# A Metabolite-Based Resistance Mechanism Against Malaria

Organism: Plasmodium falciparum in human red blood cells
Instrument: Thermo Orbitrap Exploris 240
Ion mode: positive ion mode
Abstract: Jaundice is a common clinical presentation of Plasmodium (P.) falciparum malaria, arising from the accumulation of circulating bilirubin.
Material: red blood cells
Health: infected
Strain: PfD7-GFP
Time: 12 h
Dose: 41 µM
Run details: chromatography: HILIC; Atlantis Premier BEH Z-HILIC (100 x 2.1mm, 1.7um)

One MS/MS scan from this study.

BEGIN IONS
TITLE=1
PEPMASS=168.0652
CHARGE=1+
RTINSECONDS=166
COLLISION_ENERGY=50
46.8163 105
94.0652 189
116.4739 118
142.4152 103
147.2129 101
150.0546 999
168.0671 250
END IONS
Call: Precursor loses H2O to 150.0546, C2H2O3 to 94.0652. Peaks explained: 150.0546 C8H8NO2+, 94.0652 C6H8N+. Ion C8H10NO3+, likely [M+H]+ of C8H9NO3; structure open.
